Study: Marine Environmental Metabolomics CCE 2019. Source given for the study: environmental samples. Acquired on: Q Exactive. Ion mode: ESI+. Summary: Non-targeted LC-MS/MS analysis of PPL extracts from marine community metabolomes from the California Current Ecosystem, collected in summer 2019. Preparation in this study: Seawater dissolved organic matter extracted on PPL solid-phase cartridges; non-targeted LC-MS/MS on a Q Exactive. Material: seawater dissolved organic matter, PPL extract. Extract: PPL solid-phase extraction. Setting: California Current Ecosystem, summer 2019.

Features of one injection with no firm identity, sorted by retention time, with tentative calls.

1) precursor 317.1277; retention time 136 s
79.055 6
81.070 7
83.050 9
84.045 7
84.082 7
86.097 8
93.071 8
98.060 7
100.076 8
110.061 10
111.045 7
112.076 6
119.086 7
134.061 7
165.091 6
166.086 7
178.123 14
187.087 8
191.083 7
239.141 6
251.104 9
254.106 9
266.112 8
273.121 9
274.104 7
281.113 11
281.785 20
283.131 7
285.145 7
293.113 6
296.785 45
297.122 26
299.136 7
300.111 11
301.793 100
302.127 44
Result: Mass differences fit HF to 297.122. By mass alone: 119.086 C9H11+, 112.076 C6H10NO+, 111.045 C6H7O2+, 110.061 C6H8NO+, 100.076 C5H10NO+, 98.060 C5H8NO+, 93.071 C7H9+, 86.097 C5H12N+, 84.082 C5H10N+, 84.045 C4H6NO+, 83.050 C5H7O+, 81.070 C6H9+, 79.055 C6H7+.

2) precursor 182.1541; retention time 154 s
79.055 4 C6H7+
81.071 58 C6H9+
82.066 4 C5H8N+
84.081 3 C5H10N+
85.065 5 C5H9O+
91.055 12 C7H7+
93.071 12 C7H9+
94.065 4 C6H8N+
95.049 4 C6H7O+
95.086 5 C7H11+
105.070 5 C8H9+
107.086 4 C8H11+
108.045 3
108.081 3 C7H10N+
109.102 3 C8H13+
122.060 8
122.097 4 C8H12N+
123.044 6
123.081 4 C8H11O+
123.117 41 C9H15+
124.076 7 C7H10NO+
132.045 11
133.101 33 C10H13+
136.076 11
137.059 4
140.070 8
140.107 15 C8H14NO+
150.055 5
151.112 18 C10H15O+
154.086 5
164.034 4
164.070 14
164.093 4
164.107 18
164.144 6 C11H18N+
182.154 100 C11H20NO+ (precursor)
Result: Likely formula C11H19NO ([M+H]+, ion C11H20NO+).

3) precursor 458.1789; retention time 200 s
84.045 15 C4H6NO+
86.097 16 C5H12N+
111.044 15 C6H7O2+
136.076 43 C8H10NO+
137.060 36 C8H9O2+
141.055 15 C7H9O3+
152.057 77 C5H6N5O+
169.050 15 C8H9O4+
179.070 63 C10H11O3+
196.097 50 C10H14NO3+
202.087 66 C12H12NO2+
218.068 26
243.103 16 C15H15O3+
246.062 22
261.126 21
262.108 20 C14H16NO4+
263.089 100 C10H11N6O3+
271.097 16
285.112 15
299.092 15
313.108 18
317.103 17
331.118 30
345.094 18
359.113 35
363.108 19 C17H13N7O3+•
377.124 43 C18H15N7O3+•
381.116 14
387.103 18
391.104 15
395.135 29
405.115 54
405.157 15
423.127 61
440.169 51 C20H22N7O5+
441.140 28
Result: Likely formula C20H23N7O6 ([M+H]+, ion C20H24N7O6+). Class: Carboxylic acids and derivatives.

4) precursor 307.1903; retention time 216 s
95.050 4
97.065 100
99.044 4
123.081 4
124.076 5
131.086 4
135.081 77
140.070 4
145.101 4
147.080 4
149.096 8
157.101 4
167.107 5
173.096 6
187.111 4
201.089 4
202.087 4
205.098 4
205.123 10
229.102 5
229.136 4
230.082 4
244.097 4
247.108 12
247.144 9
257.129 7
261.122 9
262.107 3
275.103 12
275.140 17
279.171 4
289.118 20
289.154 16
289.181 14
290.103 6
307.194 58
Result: Mass differences fit H2O to 289.181. Tentative formulas, best first: C18H27O4+ (48% of fragment height). If right, neutral C18H26O4, [M+H]+. Under C18H27O4+: fragment formulas: 289.181 C18H25O3+, 205.123 C13H17O2+, 187.111 C13H15O+, 173.096 C12H13O+, 167.107 C10H15O2+, 149.096 C10H13O+, 135.081 C9H11O+, 123.081 C8H11O+, 97.065 C6H9O+, 95.050 C6H7O+.

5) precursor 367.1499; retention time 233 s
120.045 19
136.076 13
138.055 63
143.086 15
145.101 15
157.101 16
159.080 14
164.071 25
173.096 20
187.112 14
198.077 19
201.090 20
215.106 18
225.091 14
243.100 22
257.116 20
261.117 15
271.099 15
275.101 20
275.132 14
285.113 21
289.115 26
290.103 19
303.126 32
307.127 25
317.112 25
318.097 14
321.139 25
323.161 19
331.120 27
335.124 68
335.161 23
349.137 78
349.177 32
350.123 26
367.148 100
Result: Mass differences fit CH4O to 335.124, CO2 to 323.161, C8H13NO5 to 164.071. By mass alone: 159.080 C11H11O+, 157.101 C12H13+, 143.086 C11H11+, 138.055 C7H8NO2+, 136.076 C8H10NO+. Often a marker: 136.076 (tyrosine immonium); isomers are possible.

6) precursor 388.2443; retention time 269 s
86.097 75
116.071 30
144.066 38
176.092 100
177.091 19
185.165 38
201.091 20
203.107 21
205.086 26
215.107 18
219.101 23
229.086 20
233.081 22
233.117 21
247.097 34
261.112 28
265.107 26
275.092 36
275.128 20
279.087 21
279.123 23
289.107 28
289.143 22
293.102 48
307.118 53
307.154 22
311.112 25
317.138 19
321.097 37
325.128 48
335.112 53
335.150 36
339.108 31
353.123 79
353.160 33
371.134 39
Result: Mass differences fit C8H13NO5 to 185.165. By mass alone: 144.066 C6H10NO3+, 116.071 C5H10NO2+, 86.097 C5H12N+. Often a marker: 86.097 (leucine or isoleucine immonium); isomers are possible.

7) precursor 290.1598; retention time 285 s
95.050 9 C6H7O+
98.061 7 C5H8NO+
100.076 41 C5H10NO+
101.060 15 C5H9O2+
109.029 25 C6H5O2+
109.065 8 C7H9O+
113.060 14 C6H9O2+
115.076 22 C6H11O2+
126.055 18 C6H8NO2+
127.076 19 C7H11O2+
129.055 8 C6H9O3+
133.101 9 C10H13+
135.081 9 C9H11O+
138.055 14 C7H8NO2+
138.091 10 C8H12NO+
139.075 9 C8H11O2+
141.055 62 C7H9O3+
144.066 12 C6H10NO3+
149.096 8 C10H13O+
158.081 9 C7H12NO3+
163.076 10 C10H11O2+
167.107 8 C10H15O2+
177.091 14 C11H13O2+
180.102 62 C10H14NO2+
195.102 25 C11H15O3+
205.086 12 C12H13O3+
208.097 100 C11H14NO3+
213.096 9
223.097 13 C12H15O4+
237.112 26 C13H17O4+
240.123 34 C12H18NO4+
242.060 8
255.123 25 C13H19O5+
258.133 10
272.151 8
273.134 24 C13H21O6+
Result: Likely formula C13H23NO6 ([M+H]+, ion C13H24NO6+).

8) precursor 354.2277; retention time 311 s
88.040 30 C3H6NO2+
93.070 4
94.066 15 C6H8N+
95.086 37 C7H11+
102.055 3
108.081 6 C7H10N+
119.086 6 C9H11+
123.081 4 C8H11O+
126.055 4
133.101 3
145.101 5
154.086 5 C8H12NO2+
155.107 11 C9H15O2+
166.086 3
173.096 5 C12H13O+
175.112 3
177.091 5 C11H13O2+
180.102 7 C10H14NO2+
187.112 6 C13H15O+
203.107 4
205.122 5 C13H17O2+
216.138 10
226.107 6 C11H16NO4+
244.133 4
248.164 10 C15H22NO2+
262.144 3
264.196 5 C16H26NO2+
275.164 5 C17H23O3+
276.159 4
294.170 9 C16H24NO4+
304.190 7
308.186 100 C17H26NO4+
322.165 5
322.202 3
337.128 4
354.229 22 C19H32NO5+ (precursor)
Result: Tentative composition C19H32NO5+.

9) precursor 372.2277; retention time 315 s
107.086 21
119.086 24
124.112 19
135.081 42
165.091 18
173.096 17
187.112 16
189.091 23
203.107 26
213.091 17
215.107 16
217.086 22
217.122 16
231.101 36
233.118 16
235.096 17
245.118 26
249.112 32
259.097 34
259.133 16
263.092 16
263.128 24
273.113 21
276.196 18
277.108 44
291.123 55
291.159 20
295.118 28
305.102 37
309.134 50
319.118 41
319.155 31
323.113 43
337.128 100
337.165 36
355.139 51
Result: Reads as calcium adduct ion (CaC15H37N2O4Na+).

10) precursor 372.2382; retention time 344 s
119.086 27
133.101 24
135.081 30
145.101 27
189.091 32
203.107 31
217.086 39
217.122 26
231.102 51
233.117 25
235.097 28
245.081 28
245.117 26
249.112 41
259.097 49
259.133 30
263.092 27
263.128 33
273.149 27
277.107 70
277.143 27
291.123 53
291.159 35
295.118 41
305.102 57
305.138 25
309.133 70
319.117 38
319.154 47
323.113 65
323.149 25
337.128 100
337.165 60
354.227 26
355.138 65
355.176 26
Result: Tentative composition C19H34NO6+. Much of the strong signal is not assigned to this ion.

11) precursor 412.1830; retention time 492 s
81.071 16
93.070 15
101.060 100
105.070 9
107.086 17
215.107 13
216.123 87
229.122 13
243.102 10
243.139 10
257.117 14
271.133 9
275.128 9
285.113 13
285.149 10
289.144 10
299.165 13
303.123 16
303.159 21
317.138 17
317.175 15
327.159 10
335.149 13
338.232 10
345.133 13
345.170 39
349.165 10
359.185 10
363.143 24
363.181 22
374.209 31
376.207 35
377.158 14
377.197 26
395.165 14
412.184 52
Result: Mass differences fit HCl to 376.207. By mass alone: 107.086 C8H11+, 105.070 C8H9+, 101.060 C5H9O2+, 93.070 C7H9+, 81.071 C6H9+.

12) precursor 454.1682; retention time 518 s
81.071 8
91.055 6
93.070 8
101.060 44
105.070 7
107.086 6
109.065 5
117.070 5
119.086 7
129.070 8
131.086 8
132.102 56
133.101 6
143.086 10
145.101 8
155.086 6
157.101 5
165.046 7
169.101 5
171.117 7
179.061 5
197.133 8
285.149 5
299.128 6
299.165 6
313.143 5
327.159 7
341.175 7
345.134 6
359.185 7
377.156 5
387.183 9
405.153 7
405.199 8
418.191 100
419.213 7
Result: By mass alone: 171.117 C13H15+, 169.101 C13H13+, 157.101 C12H13+, 155.086 C12H11+, 143.086 C11H11+, 133.101 C10H13+, 132.102 C6H14NO2+, 131.086 C10H11+, 129.070 C10H9+, 119.086 C9H11+, 109.065 C7H9O+, 107.086 C8H11+, 105.070 C8H9+, 101.060 C5H9O2+, 93.070 C7H9+, 91.055 C7H7+, 81.071 C6H9+.

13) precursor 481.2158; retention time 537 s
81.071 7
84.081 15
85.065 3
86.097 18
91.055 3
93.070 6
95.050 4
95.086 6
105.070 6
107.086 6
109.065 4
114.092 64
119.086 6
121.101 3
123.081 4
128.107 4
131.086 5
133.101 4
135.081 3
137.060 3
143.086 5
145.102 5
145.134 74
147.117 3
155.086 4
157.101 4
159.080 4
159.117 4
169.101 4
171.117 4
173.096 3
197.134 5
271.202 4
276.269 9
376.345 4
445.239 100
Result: By mass alone: 145.134 C7H17N2O+, 143.086 C11H11+, 119.086 C9H11+, 114.092 C6H12NO+, 107.086 C8H11+, 105.070 C8H9+, 95.086 C7H11+, 93.070 C7H9+, 86.097 C5H12N+, 84.081 C5H10N+, 81.071 C6H9+. Often a marker: 86.097 (leucine or isoleucine immonium); isomers are possible.

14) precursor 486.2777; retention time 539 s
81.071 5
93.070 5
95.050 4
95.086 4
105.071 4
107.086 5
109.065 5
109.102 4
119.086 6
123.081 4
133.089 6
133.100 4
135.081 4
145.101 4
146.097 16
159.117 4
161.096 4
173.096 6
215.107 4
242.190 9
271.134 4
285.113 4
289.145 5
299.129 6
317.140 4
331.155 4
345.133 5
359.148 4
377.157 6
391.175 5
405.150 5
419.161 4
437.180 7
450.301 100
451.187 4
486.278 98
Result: By mass alone: 146.097 C10H12N+, 119.086 C9H11+, 109.065 C7H9O+, 93.070 C7H9+, 81.071 C6H9+.

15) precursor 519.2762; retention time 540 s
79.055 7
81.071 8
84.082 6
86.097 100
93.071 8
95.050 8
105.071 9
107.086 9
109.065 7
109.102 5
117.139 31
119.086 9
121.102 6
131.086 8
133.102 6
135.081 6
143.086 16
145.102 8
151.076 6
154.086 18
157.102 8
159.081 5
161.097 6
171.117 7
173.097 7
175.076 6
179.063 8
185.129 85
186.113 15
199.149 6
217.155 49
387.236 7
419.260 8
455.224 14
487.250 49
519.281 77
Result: Mass differences fit CH4O to 487.250. By mass alone: 171.117 C13H15+, 157.102 C12H13+, 154.086 C8H12NO2+, 151.076 C9H11O2+, 143.086 C11H11+, 135.081 C9H11O+, 133.102 C10H13+, 131.086 C10H11+, 121.102 C9H13+, 119.086 C9H11+, 117.139 C6H17N2+, 109.102 C8H13+, 109.065 C7H9O+, 107.086 C8H11+, 105.071 C8H9+, 95.050 C6H7O+, 93.071 C7H9+, 86.097 C5H12N+, 84.082 C5H10N+, 81.071 C6H9+. Often a marker: 86.097 (leucine or isoleucine immonium); isomers are possible. Tentative formulas, best first: C20H43N2O13+ (94% of fragment height).

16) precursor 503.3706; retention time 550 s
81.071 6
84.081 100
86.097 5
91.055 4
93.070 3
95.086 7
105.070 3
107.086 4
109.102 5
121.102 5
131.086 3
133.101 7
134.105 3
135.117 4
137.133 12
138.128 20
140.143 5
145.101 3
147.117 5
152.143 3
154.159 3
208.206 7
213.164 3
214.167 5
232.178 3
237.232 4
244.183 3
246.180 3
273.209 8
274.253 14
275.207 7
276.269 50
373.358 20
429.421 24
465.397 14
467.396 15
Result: Mass differences fit HCl to 467.396. By mass alone: 140.143 C9H18N+, 138.128 C9H16N+, 137.133 C10H17+, 133.101 C10H13+, 95.086 C7H11+, 86.097 C5H12N+, 84.081 C5H10N+, 81.071 C6H9+. Often a marker: 84.081 (lysine or pipecolate immonium); isomers are possible.
